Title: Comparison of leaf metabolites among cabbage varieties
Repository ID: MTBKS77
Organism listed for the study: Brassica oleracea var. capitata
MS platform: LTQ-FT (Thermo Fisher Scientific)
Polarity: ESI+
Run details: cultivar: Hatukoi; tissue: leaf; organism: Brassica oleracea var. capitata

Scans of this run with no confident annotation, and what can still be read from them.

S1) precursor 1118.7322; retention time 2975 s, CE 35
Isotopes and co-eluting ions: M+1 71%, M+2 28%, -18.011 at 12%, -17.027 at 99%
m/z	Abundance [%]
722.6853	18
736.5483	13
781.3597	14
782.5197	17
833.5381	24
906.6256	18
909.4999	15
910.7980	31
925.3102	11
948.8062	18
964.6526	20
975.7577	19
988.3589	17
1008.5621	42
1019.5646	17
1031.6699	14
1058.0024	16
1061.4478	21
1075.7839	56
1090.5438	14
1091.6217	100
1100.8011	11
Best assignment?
Tentative composition C60H96N9O11+. Another ion of the same compound would help confirm this. Much of the strong signal is not assigned to this ion.

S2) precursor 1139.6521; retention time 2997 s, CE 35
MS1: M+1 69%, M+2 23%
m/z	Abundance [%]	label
1010.6367	4
1081.5685	100	C56H82KN8O11+ (C4H10 lost)
1121.6848	36
Which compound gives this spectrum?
[M+K]+ of C60H92N8O11; a weak lead is Aureobasidin A, CCC(C)C1NC(=O)C2CCCN2C(=O)C(Cc2ccccc2)N(C)C(=O)C(Cc2ccccc2)NC(=O)C(C(C)C)N(C)C(=O)C(C(C)CC)OC(=O)C(C(C)(C)O)N(C)C(=O)C(CC(C)C)NC(=O)C(C(C)C)N(C)C1=O or something close to it. Another ion of the same compound would help confirm this. Estimated probability 0.67.

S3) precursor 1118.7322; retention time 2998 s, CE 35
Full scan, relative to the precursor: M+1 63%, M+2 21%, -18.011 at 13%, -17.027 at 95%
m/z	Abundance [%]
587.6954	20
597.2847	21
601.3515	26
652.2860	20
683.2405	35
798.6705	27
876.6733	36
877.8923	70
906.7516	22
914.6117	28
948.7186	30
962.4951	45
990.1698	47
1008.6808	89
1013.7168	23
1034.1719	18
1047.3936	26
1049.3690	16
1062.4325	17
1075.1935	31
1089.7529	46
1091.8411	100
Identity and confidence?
Tentative composition C60H96N9O11+. Another ion of the same compound would help confirm this. Much of the strong signal is not assigned to this ion.

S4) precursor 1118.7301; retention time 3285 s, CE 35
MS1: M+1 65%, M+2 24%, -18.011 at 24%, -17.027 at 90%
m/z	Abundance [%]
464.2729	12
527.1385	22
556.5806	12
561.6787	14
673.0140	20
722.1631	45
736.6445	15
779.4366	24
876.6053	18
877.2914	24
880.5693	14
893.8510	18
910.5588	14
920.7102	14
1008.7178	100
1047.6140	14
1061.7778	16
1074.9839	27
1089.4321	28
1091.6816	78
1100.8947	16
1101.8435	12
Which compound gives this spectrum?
Tentative composition C60H96N9O11+. Another ion of the same compound would help confirm this. Much of the strong signal is not assigned to this ion.

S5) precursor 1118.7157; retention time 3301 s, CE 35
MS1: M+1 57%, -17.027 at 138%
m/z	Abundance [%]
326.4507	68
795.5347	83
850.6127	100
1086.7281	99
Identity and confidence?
Tentative composition C60H96N9O11+. Another ion of the same compound would help confirm this. Estimated probability 0.70.

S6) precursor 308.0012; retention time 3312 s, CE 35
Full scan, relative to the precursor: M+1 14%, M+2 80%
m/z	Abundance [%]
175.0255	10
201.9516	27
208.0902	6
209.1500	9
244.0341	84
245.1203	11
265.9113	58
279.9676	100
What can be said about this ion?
Reads as inorganic or metal-containing ion. Estimated probability 0.80.

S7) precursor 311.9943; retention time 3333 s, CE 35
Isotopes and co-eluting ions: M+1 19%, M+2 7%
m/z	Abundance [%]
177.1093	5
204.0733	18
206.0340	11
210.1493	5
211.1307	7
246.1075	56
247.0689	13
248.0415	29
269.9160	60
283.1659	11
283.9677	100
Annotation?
Reads as inorganic or metal-containing ion. A better scan would help confirm this. Estimated probability 0.78.

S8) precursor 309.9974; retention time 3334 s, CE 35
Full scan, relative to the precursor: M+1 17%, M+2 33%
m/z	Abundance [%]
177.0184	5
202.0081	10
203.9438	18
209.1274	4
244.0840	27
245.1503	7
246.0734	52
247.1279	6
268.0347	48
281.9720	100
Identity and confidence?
Reads as inorganic or metal-containing ion. A better scan would help confirm this. Estimated probability 0.78.

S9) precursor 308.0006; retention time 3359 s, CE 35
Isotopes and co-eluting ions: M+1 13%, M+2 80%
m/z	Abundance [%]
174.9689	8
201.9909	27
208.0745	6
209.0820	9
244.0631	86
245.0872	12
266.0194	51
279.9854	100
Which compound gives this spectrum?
Reads as inorganic or metal-containing ion. A better scan would help confirm this. Estimated probability 0.78.

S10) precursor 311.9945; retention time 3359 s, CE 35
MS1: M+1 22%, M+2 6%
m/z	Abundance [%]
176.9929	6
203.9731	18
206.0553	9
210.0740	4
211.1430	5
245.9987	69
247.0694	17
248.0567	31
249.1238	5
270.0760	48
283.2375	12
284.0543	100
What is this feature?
Reads as inorganic or metal-containing ion. A better scan would help confirm this. Estimated probability 0.78.

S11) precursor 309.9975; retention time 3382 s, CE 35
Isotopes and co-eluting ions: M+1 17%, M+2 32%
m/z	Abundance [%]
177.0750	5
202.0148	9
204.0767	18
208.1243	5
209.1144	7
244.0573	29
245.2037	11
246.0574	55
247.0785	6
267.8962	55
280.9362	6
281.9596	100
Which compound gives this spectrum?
Reads as inorganic or metal-containing ion. A better scan would help confirm this. Estimated probability 0.78.

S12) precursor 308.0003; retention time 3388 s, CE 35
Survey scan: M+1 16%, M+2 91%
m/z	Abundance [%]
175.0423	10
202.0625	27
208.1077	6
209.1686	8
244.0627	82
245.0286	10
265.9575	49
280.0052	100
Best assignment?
Reads as inorganic or metal-containing ion. A better scan would help confirm this. Estimated probability 0.78.

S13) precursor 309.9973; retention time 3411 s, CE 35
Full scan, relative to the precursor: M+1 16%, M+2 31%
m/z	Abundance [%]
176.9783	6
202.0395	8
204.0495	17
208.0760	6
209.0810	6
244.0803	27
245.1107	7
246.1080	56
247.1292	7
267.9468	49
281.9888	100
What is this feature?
Reads as inorganic or metal-containing ion. A better scan would help confirm this. Estimated probability 0.78.
